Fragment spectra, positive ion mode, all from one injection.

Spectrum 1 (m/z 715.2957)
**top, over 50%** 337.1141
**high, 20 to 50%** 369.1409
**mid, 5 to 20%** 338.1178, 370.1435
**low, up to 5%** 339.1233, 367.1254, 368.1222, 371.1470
Tentative formulas, best first: C37H47O14+, score 0.16. Elutes at 4.4 min.

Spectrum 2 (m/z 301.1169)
**top, over 50%** 212.0939, 213.1005 [C13H13N2O+ (C3H4O3 lost)], 241.0955 [C14H13N2O2+ (C2H4O2 lost)], 255.1116 [C15H15N2O2+ (CH2O2 lost)]
**high, 20 to 50%** 198.0786, 210.0905 [C14H12NO+ (C2H5NO3 lost)], 226.0729, 227.1161 [C14H15N2O+ (C2H2O3 lost)], 240.0879, 242.0995
**mid, 5 to 20%** 180.1010 [C10H14NO2+], 184.1027, 185.1054 [C12H13N2+], 197.0719 [C12H9N2O+], 199.0896, 199.1200 [C13H15N2+], 211.0862 [C13H11N2O+ (C3H6O3 lost)], 225.0671, 227.0781, 239.0777 [C14H11N2O2+ (C2H6O2 lost)], 256.1155, 283.1064 [C16H15N2O3+ (H2O lost)]
Likely formula C16H16N2O4 ([M+H]+, ion C16H17N2O4+). Elutes at 3.9 min.

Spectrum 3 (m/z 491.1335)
**top, over 50%** 160.0407 [C6H10NO2S+]
**high, 20 to 50%** 106.0640 [C7H8N+], 114.0356 [C5H8NS+], 162.0191, 201.0651, 259.0703
**mid, 5 to 20%** 87.0256 [C4H7S+], 142.0337, 153.9969, 172.0458, 173.0701 [C10H9N2O+], 174.0553, 191.0825, 202.0737 [C6H12N5OS+], 203.0853, 237.0380, 241.0613, 269.1371, 283.0388, 333.0875, 334.0899, 473.1225 [C20H21N6O6S+ (H2O lost)]
Tentative composition C20H23N6O7S+. Elutes at 4.0 min.
Chance of each structure for C20H22N6O7S [M+H]+: 48% CC1(C)SC2C(NC(=O)C(NC(=O)NN3CC(=O)NC3=O)c3ccccc3)C(=O)N2C1C(=O)O; 52% other

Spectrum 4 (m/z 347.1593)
**top, over 50%** 215.1176 [C13H15N2O+], 241.0978 [C14H13N2O2+], 255.1115 [C15H15N2O2+ (C3H8O3 lost)]
**high, 20 to 50%** 148.0748 [C9H10NO+], 174.0921 [C11H12NO+], 189.1032 [C11H13N2O+], 191.0797 [C10H11N2O2+], 213.1017 [C13H13N2O+], 216.1212, 227.1200, 231.1143, 240.0913, 242.1022, 283.1079 [C16H15N2O3+ (C2H8O2 lost)]
**mid, 5 to 20%** 136.0741 [C8H10NO+], 146.0971 [C10H12N+], 162.0888 [C10H12NO+], 173.0799 [C8H13O4+], 187.1236 [C12H15N2+], 210.0891 [C14H12NO+], 226.0767, 226.1120
Tentative composition C18H23N2O5+. This scan alone may not settle the call. Elutes at 4.3 min.

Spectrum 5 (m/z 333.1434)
**top, over 50%** 148.0736 [C9H10NO+], 174.0900 [C11H12NO+], 191.0805 [C10H11N2O2+]
**high, 20 to 50%** 136.0736 [C8H10NO+], 138.0535 [C7H8NO2+], 146.0937 [C10H12N+], 160.0756 [C10H10NO+], 161.0709 [C9H9N2O+], 162.0907 [C10H12NO+], 173.0809 [C8H13O4+], 188.0715 [C11H10NO2+], 188.1040 [C12H14NO+], 189.0994 [C11H13N2O+], 190.0863 [C11H12NO2+], 212.0917 [C10H14NO4+], 213.1000 [C13H13N2O+], 215.1164 [C13H15N2O+], 217.0958 [C12H13N2O2+], 231.1106 [C13H15N2O2+], 243.1106 [C14H15N2O2+ (C3H6O3 lost)], 269.1289 [C16H17N2O2+ (CH2O2 + H2O lost)], 275.0993 [C14H15N2O4+ (C3H6O lost)]
Tentative composition C17H21N2O5+. Elutes at 3.7 min.

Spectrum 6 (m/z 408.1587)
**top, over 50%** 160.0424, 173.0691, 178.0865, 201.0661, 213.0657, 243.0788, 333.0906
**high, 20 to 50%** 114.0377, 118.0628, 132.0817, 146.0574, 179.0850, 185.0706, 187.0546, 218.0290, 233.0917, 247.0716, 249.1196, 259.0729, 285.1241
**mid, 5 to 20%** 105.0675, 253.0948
Tentative formulas, best first: C19H26N3O5S+, score 0.25. Elutes at 4.0 min.

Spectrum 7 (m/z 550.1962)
**top, over 50%** 143.0800 [C6H11N2O2+], 160.0414 [C6H10NO2S+]
**high, 20 to 50%** 333.0892
**mid, 5 to 20%** 114.0360 [C5H8NS+], 132.0430 [C8H6NO+], 144.0829, 161.0441, 173.0696 [C10H9N2O+], 178.0848 [C10H12NO2+], 201.0646, 206.0799 [C11H12NO3+], 213.0647, 249.0871, 259.0703, 334.0925, 376.0948, 408.1215
**low, up to 5%** 200.0369, 241.0601, 274.1174, 287.0838, 377.0985
Tentatively CCN1CCN(C(=O)NC(C(=O)NC(C(=O)OC)C2NC(C(=O)O)C(C)(C)S2)c2ccccc2)C(=O)C1=O or a related isomer (C24H31N5O8S, [M+H]+). Class: Carboxylic acids and derivatives. Elutes at 4.2 min.
Chance of each structure for C24H31N5O8S [M+H]+: 64% CCN1CCN(C(=O)NC(C(=O)NC(C(=O)OC)C2NC(C(=O)O)C(C)(C)S2)c2ccccc2)C(=O)C1=O; 36% other

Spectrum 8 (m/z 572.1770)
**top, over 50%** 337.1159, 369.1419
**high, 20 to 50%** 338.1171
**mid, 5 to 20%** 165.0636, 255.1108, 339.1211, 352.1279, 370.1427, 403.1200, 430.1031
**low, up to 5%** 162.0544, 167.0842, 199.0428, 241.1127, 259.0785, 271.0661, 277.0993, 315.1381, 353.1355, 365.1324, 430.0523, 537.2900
Tentative composition C24H31N5NaO8S+. This scan alone may not settle the call. Elutes at 4.3 min.

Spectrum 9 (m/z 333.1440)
**top, over 50%** 243.1131 [C14H15N2O2+ (C3H6O3 lost)], 255.1111 [C15H15N2O2+ (C2H6O3 lost)]
**high, 20 to 50%** 200.1032, 210.0902 [C14H12NO+], 212.0968, 213.1049, 226.0740, 227.1166 [C14H15N2O+], 240.0873, 241.0968 [C14H13N2O2+ (C3H8O3 lost)], 256.0988, 271.1066 [C15H15N2O3+ (C2H6O2 lost)], 283.1078 [C16H15N2O3+ (CH6O2 lost)]
**mid, 5 to 20%** 136.0765 [C8H10NO+], 182.0955 [C13H12N+], 215.1188 [C13H15N2O+], 225.1006 [C14H13N2O+], 227.0820 [C13H11N2O2+], 228.1030 [C14H14NO2+], 244.1179, 266.0777 [C16H12NO3+ (CH9NO2 lost)], 284.1091
Tentative composition C17H21N2O5+. This ion alone may not settle the call. Elutes at 4.0 min.

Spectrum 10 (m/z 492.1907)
**top, over 50%** 143.0801 [C6H11N2O2+ (*N1CCN(CC)C(=O)C1=O)], 174.0576 [C7H12NO2S+ (*CC1NC(C(=O)O)C(C)(C)S1)]
**high, 20 to 50%** 128.0513 [C6H10NS+], 350.1158
**mid, 5 to 20%** 115.0491 [C4H7N2O2+], 132.0797 [C9H10N+], 144.0823, 147.0904 [C9H11N2+], 175.0852 [C10H11N2O+], 218.0915 [C11H12N3O2+], 261.1033, 304.1107, 307.1108, 351.1194
**low, up to 5%** 129.0555, 132.0432, 134.0582 [C8H8NO+], 146.0613, 160.0418 [C6H10NO2S+ (*C1NC(C(=O)O)C(C)(C)S1)], 175.0599, 189.0685, 305.1144
Likely CCN1CCN(C(=O)NC(C(=O)NCC2NC(C(=O)O)C(C)(C)S2)c2ccccc2)C(=O)C1=O (C22H29N5O6S, [M+H]+). Class: Carboxylic acids and derivatives. Elutes at 3.6 min.
Chance of each structure for C22H29N5O6S [M+H]+: 75% CCN1CCN(C(=O)NC(C(=O)NCC2NC(C(=O)O)C(C)(C)S2)c2ccccc2)C(=O)C1=O; 25% other

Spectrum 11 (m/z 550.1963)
**top, over 50%** 143.0803 [C6H11N2O2+], 160.0412 [C6H10NO2S+]
**high, 20 to 50%** 201.0656, 333.0902
**mid, 5 to 20%** 114.0353 [C5H8NS+], 132.0445 [C8H6NO+], 161.0442, 173.0677, 178.0833, 213.0686, 259.0689, 287.0878, 334.0931, 376.0899, 408.1180
**low, up to 5%** 144.0831, 200.0407, 206.0803, 217.0378, 218.0234, 249.0883, 305.1001
Tentatively CCN1CCN(C(=O)NC(C(=O)NC(C(=O)OC)C2NC(C(=O)O)C(C)(C)S2)c2ccccc2)C(=O)C1=O or a related isomer (C24H31N5O8S, [M+H]+). Class: Carboxylic acids and derivatives. Elutes at 4.2 min.
Chance of each structure for C24H31N5O8S [M+H]+: 63% CCN1CCN(C(=O)NC(C(=O)NC(C(=O)OC)C2NC(C(=O)O)C(C)(C)S2)c2ccccc2)C(=O)C1=O; 37% other

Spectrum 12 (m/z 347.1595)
**top, over 50%** 255.1128 [C15H15N2O2+ (C3H8O3 lost)]
**high, 20 to 50%** 227.1166 [C14H15N2O+], 240.0864 [C11H14NO5+], 241.0970 [C14H13N2O2+]
**mid, 5 to 20%** 191.0786 [C10H11N2O2+], 199.1133, 210.0928, 211.0872 [C13H11N2O+], 212.0999, 226.0747, 227.0835, 228.1103, 239.0944, 256.1163, 266.0811 [C16H12NO3+ (C2H11NO2 lost)], 268.0820, 283.1038 [C16H15N2O3+ (C2H8O2 lost)]
**low, up to 5%** 182.0943 [C13H12N+], 213.1001 [C13H13N2O+], 215.1217, 238.0822, 242.0992
Tentative composition C18H23N2O5+. Elutes at 4.3 min.

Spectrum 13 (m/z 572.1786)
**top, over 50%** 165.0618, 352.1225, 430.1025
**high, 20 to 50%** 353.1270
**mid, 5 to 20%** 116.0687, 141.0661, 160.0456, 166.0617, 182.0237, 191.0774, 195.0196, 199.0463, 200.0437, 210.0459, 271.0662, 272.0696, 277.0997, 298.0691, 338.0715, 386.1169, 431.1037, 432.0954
Tentatively CCN1CCN(C(=O)NC(C(=O)NC(C(=O)OC)C2NC(C(=O)O)C(C)(C)S2)c2ccccc2)C(=O)C1=O or a related isomer (C24H31N5O8S, [M+Na]+). Elutes at 4.3 min.
Chance of each structure for C24H31N5O8S [M+Na]+: 53% CCN1CCN(C(=O)NC(C(=O)NC(C(=O)OC)C2NC(C(=O)O)C(C)(C)S2)c2ccccc2)C(=O)C1=O; 47% other

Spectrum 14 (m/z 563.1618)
**top, over 50%** 106.0637 [C7H8N+], 160.0414 [C6H10NO2S+]
**high, 20 to 50%** 201.0646, 259.0705, 333.0889
**mid, 5 to 20%** 100.0747 [C5H10NO+], 114.0340, 115.0832, 146.0574, 161.0459, 162.0390, 173.0692 [C10H9N2O+], 177.0308, 213.0653, 217.0631, 241.0325, 241.0568, 248.1391, 255.1120, 298.0523, 334.0941, 431.1048
Tentatively CC1(C)SC2CC(=O)N2C1C(=O)OCOC(=O)C1N2C(=O)C(NC(=O)C(N)c3ccccc3)C2SC1(C)C or a related isomer (C25H30N4O7S2, [M+H]+). Elutes at 3.8 min.
Chance of each structure for C25H30N4O7S2 [M+H]+: 64% CC1(C)SC2CC(=O)N2C1C(=O)OCOC(=O)C1N2C(=O)C(NC(=O)C(N)c3ccccc3)C2SC1(C)C; 36% other

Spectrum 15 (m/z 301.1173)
**top, over 50%** 180.1007 [C10H14NO2+], 213.1029 [C13H13N2O+ (C3H4O3 lost)], 226.0720, 241.0960 [C14H13N2O2+ (C2H4O2 lost)]
**high, 20 to 50%** 124.0757 [C7H10NO+], 198.0801, 212.0921 [C10H14NO4+ (C6H3N lost)], 227.0786 [C13H11N2O2+ (C3H6O2 lost)], 227.1172 [C14H15N2O+ (C2H2O3 lost)], 228.0899, 229.1349, 240.0901, 242.0981, 243.1101 [C14H15N2O2+ (C2H2O2 lost)], 255.1120 [C15H15N2O2+ (CH2O2 lost)], 257.1263 [C15H17N2O2+ (CO2 lost)]
**mid, 5 to 20%** 185.1069 [C12H13N2+], 211.0870 [C13H11N2O+ (C3H6O3 lost)], 214.1041, 215.1094, 225.0634 [C13H9N2O2+ (C3H8O2 lost)], 285.1225
Ion formula C16H17N2O4+; adduct and structure open. This scan alone may not settle the call. Elutes at 3.9 min.

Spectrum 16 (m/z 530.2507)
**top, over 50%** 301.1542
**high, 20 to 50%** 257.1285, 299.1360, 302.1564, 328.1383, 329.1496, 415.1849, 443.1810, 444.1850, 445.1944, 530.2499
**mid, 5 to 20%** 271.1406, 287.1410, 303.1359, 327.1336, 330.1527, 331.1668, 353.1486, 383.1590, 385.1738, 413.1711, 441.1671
Tentative formulas, best first: C25H41NO9P+, score 0.15. Elutes at 4.7 min.

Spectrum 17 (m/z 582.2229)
**top, over 50%** 106.0637 [C7H8N+], 333.0899
**high, 20 to 50%** 115.0846, 143.0817 [C6H11N2O2+], 160.0419 [C6H10NO2S+], 192.1000 [C11H14NO2+], 201.0643, 220.0975, 259.0718
**mid, 5 to 20%** 99.0911 [C5H11N2+], 173.0690 [C10H9N2O+], 213.0646, 217.0637, 230.1251, 237.1232, 248.1446, 255.1085, 263.1069, 287.0900, 334.0918, 379.1333, 396.1560
Likely formula C25H35N5O9S ([M+H]+, ion C25H36N5O9S+). Elutes at 3.7 min.
Chance of each structure for C25H35N5O9S [M+H]+: 15% CCOC(=O)C(NC(=O)C(NC(=O)NCCN(CC)C(=O)C(=O)O)c1ccccc1)C1NC(C(=O)O)C(C)(C)S1 (in silico); 85% other

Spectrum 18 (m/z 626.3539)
**top, over 50%** 414.2991 [C26H40NO3+], 623.0324
**high, 20 to 50%** 180.1021 [C10H14NO2+], 339.2681 [C24H35O+], 624.0312
**mid, 5 to 20%** 147.1173 [C11H15+], 158.0800 [C7H12NO3+], 161.1323 [C12H17+], 175.1459 [C13H19+], 187.1450 [C14H19+], 201.1631 [C15H21+], 215.1775 [C16H23+], 252.1615, 303.1709 [C22H23O+], 321.2576, 340.2731, 399.3188 [C27H43O2+], 415.3018, 432.3076 [C26H42NO4+], 541.0067, 559.0141
**low, up to 5%** 322.2601
Likely formula C32H51NO11 ([M+H]+, ion C32H52NO11+). Class: Steroids and steroid derivatives. Elutes at 4.8 min.
Chance of each structure for C32H51NO11 [M+H]+: 23% Glycochenodeoxycholic acid 3-glucuronide, CC(CCC(=O)NCC(=O)O)C1CCC2C3C(O)CC4CC(OC5OC(C(=O)O)C(O)C(O)C5O)CCC4(C)C3CCC12C; 13% CC(CCC(=O)NCC(=O)O)C1CCC2C3CCC4CC(OC5OC(C(=O)O)C(O)C(O)C5O)CCC4(C)C3CC(O)C12C (in silico); 64% other

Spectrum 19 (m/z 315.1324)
**top, over 50%** 227.1150 [C14H15N2O+ (C3H4O3 lost)], 240.0875, 241.0948 [C14H13N2O2+ (C3H6O2 lost)], 255.1119 [C15H15N2O2+ (C2H4O2 lost)]
**high, 20 to 50%** 210.0903 [C14H12NO+], 211.0879, 212.0930, 213.1017 [C13H13N2O+], 239.0807 [C14H11N2O2+ (C3H8O2 lost)]
**mid, 5 to 20%** 187.0853 [C11H11N2O+], 198.0802, 199.1219 [C13H15N2+], 225.0651 [C13H9N2O2+ (C4H10O2 lost)], 225.0998 [C14H13N2O+ (C3H6O3 lost)], 226.0721, 227.0815 [C13H11N2O2+ (C4H8O2 lost)], 238.0851 [C15H12NO2+ (C2H7NO2 lost)], 239.1140, 243.1096 [C14H15N2O2+ (C3H4O2 lost)], 256.1151, 283.1089 [C16H15N2O3+ (CH4O lost)], 315.1365
Likely formula C17H18N2O4 ([M+H]+, ion C17H19N2O4+). Elutes at 4.3 min.

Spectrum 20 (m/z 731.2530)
**top, over 50%** 333.0898
**high, 20 to 50%** 106.0640 [C7H8N+], 160.0413 [C6H10NO2S+], 201.0634, 223.1073, 249.0904, 259.0714
**mid, 5 to 20%** 173.0695 [C10H9N2O+], 191.0797 [C10H11N2O2+], 200.0377, 206.0804 [C11H12NO3+], 208.1069 [C10H14N3O2+], 217.0617, 232.0628, 296.1414, 306.1230, 324.1339, 334.0957, 365.1166, 382.1430, 540.1912, 572.2178
Likely formula C33H42N6O9S2 ([M+H]+, ion C33H43N6O9S2+). Class: Carboxylic acids and derivatives. Elutes at 4.1 min.
Chance of each structure for C33H42N6O9S2 [M+H]+: 15% COC(=O)C(NC(=O)C(NC(=O)C(NC(=O)C(N)c1ccccc1)C1NC(C(=O)O)C(C)(C)S1)c1ccccc1)C1NC(C(=O)O)C(C)(C)S1 (in silico); 85% other

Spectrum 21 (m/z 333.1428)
**top, over 50%** 255.1115 [C15H15N2O2+ (C2H6O3 lost)]
**high, 20 to 50%** 203.0804 [C11H11N2O2+], 227.1170 [C14H15N2O+]
**mid, 5 to 20%** 148.0733 [C9H10NO+], 174.0881, 175.0861 [C10H11N2O+], 190.0849 [C11H12NO2+], 191.0784 [C10H11N2O2+], 210.0903 [C14H12NO+], 211.0881, 212.0932, 213.0988, 215.0770, 218.0810 [C12H12NO3+], 227.0809 [C13H11N2O2+], 228.1211, 239.0814 [C14H11N2O2+ (C3H10O3 lost)], 240.0857 [C11H14NO5+ (C6H7N lost)], 241.0972 [C14H13N2O2+ (C3H8O3 lost)], 243.1140 [C14H15N2O2+ (C3H6O3 lost)], 256.1125, 301.1158 [C16H17N2O4+ (CH4O lost)]
Likely formula C17H20N2O5 ([M+H]+, ion C17H21N2O5+). Elutes at 3.8 min.

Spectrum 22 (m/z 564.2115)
**top, over 50%** 143.0788, 160.0432 [C6H10NO2S+], 486.2520
**high, 20 to 50%** 201.0664, 259.0675, 333.0896 [C16H17N2O4S+], 376.0954, 468.2423, 487.2506, 504.2614
**mid, 5 to 20%** 114.0357 [C5H8NS+], 132.0437 [C8H6NO+], 161.0466, 173.0716, 174.0558, 180.1029, 184.0730, 200.0339, 220.0947 [C12H14NO3+], 422.1381, 460.2676, 469.2441
Tentative composition C25H34N5O8S+. Elutes at 4.5 min.

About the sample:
Species: Homo sapiens
Instrument: maXis
Material: plasma
Title: S aureus infection biomarkers
Keywords: GNPS, Metabolomics, plasma, human
